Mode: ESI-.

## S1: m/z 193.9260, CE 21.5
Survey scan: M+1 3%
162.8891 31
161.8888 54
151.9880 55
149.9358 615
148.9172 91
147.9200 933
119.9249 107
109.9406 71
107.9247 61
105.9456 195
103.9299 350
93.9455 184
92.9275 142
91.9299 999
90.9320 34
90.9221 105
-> Reads as inorganic or metal-containing ion. Estimated probability 0.80. Observed at 20.7 min.

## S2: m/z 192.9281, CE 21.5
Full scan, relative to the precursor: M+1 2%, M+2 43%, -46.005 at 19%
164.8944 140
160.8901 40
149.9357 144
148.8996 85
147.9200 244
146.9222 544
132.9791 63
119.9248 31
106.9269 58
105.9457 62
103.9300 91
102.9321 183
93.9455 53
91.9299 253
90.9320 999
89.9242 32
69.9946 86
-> Reads as inorganic or metal-containing ion. Estimated probability 0.80. Observed at 20.7 min.

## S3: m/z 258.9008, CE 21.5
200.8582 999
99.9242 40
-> Reads as inorganic or metal-containing ion. A better scan would help confirm this. Estimated probability 0.78. Observed at 20.7 min.

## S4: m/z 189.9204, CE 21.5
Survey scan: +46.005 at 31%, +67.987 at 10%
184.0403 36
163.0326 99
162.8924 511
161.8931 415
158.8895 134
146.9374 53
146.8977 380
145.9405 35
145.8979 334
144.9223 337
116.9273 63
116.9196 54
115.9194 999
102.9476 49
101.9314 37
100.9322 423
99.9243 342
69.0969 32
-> Reads as inorganic or metal-containing ion. Estimated probability 0.80. Observed at 20.7 min.

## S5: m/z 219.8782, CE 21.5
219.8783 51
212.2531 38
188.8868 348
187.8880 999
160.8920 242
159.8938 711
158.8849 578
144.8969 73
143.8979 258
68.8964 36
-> Reads as inorganic or metal-containing ion. Estimated probability 0.80. Observed at 20.7 min.

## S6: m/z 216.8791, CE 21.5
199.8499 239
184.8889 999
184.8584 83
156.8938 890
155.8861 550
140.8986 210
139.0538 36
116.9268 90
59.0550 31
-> Reads as inorganic or metal-containing ion. Estimated probability 0.80. Observed at 20.7 min.

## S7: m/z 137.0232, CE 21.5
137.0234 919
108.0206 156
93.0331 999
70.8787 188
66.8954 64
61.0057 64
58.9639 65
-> Precursor loses CO2 to 93.0331. The spectrum may be mixed. Observed at 20.7 min.

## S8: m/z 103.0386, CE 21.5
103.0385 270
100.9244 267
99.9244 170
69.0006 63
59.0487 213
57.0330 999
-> Precursor loses CH2O2 to 57.0330. The spectrum may be mixed. Observed at 20.7 min.

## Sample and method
Sample origin: Solanum lycopersicum
Acquired on: Thermo Q Exactive Plus Orbitrap
Study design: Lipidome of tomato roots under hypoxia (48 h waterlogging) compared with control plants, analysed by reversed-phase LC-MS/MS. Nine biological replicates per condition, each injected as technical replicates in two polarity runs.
Treatment: control (no waterlogging)
Material: roots
Extract: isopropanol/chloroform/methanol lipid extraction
Method: C30 reversed phase, negative mode
Strain: Moneymaker
Project: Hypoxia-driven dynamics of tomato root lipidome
